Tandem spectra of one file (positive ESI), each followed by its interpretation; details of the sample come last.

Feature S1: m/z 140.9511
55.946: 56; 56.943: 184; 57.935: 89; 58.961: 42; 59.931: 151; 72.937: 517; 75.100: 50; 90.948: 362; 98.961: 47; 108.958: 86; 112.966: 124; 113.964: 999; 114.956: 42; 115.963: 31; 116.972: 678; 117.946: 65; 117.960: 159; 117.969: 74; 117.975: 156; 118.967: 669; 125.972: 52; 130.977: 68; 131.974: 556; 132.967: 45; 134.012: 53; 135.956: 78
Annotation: Reads as inorganic or metal-containing ion. (p = 0.80). tR 12.1 min.

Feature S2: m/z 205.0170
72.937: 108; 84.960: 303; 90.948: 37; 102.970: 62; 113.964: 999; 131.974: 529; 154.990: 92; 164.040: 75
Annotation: Reads as inorganic or metal-containing ion. (p = 0.80). tR 12.1 min.

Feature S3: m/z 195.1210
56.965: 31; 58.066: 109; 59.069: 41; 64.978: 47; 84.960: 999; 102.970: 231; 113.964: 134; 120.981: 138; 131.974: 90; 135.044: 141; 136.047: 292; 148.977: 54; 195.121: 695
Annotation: Best ion formula, uncertain: C11H16NO2+. The selected precursor is its M+1 isotope peak. tR 12.1 min.

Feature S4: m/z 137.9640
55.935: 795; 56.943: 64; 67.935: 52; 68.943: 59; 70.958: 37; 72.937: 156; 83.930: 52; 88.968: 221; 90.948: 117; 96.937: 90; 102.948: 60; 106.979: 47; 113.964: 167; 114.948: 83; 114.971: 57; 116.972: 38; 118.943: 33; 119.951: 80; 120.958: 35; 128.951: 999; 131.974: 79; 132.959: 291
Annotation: Reads as inorganic or metal-containing ion. (p = 0.80). tR 12.1 min.

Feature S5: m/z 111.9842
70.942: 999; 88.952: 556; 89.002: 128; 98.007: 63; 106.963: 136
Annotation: Reads as inorganic or metal-containing ion. (p = 0.80). tR 12.2 min.

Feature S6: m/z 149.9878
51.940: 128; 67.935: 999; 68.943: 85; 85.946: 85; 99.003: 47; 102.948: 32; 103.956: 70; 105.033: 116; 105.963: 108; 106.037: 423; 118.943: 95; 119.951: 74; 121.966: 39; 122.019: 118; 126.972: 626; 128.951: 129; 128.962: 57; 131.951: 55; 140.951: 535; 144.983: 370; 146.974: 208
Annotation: Reads as inorganic or metal-containing ion. (p = 0.80). tR 12.1 min.

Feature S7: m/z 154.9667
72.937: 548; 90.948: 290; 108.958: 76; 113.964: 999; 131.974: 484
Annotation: Reads as inorganic or metal-containing ion. (p = 0.80). tR 12.1 min.

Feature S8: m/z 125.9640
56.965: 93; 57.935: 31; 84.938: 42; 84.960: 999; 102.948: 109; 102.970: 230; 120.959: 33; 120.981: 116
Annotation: Reads as inorganic or metal-containing ion. (p = 0.80). tR 12.1 min.

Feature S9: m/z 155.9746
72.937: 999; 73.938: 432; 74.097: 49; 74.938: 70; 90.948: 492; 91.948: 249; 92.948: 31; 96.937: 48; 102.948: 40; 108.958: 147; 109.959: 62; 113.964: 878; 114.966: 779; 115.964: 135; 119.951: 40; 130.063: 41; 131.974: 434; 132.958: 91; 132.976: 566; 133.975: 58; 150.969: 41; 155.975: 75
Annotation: Reads as inorganic or metal-containing ion. (p = 0.80). tR 12.2 min.

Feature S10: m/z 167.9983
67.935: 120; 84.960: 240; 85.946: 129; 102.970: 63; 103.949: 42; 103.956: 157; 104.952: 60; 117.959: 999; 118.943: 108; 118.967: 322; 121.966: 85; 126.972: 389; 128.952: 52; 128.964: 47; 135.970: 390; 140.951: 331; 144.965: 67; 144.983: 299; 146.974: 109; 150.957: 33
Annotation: Reads as inorganic or metal-containing ion. (p = 0.80). tR 12.1 min.

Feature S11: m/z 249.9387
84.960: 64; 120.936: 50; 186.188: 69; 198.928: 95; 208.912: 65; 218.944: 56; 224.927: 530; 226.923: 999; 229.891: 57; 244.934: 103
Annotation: Reads as inorganic or metal-containing ion. (p = 0.80). tR 12.1 min.

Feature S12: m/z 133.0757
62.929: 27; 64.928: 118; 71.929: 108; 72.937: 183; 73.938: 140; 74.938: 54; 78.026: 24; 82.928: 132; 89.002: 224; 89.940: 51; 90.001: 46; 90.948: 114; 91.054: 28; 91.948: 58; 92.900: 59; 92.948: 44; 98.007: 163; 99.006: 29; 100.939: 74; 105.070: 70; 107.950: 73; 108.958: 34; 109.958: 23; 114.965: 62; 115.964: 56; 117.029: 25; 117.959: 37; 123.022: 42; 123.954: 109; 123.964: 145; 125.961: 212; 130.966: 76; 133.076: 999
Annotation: Best ion formula, uncertain: C8H9N2+. This spectrum alone may not be enough to confirm it. Some main peaks are unassigned, so the spectrum may be mixed. tR 12.2 min.

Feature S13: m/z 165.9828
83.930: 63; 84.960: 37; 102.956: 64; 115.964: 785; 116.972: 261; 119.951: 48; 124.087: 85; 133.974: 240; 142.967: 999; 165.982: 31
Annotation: Reads as inorganic or metal-containing ion. (p = 0.80). tR 12.1 min.

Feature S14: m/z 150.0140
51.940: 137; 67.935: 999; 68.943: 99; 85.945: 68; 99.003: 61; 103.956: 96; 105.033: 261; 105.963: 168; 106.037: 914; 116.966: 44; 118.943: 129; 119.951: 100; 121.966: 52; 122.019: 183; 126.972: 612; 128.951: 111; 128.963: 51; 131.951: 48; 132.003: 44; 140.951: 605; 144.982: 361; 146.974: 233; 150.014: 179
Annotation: Reads as inorganic or metal-containing ion. (p = 0.80). tR 12.2 min.

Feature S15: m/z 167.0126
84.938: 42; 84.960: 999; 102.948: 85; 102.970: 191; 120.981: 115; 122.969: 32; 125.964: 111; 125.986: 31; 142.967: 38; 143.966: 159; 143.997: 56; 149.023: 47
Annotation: Reads as inorganic or metal-containing ion. (p = 0.80). tR 12.2 min.

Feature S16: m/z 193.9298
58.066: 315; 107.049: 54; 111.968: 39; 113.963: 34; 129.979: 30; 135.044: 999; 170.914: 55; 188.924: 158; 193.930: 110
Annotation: Unknown. tR 12.1 min.

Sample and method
Source given for the study: environmental samples
Mass spectrometer: Q Exactive
This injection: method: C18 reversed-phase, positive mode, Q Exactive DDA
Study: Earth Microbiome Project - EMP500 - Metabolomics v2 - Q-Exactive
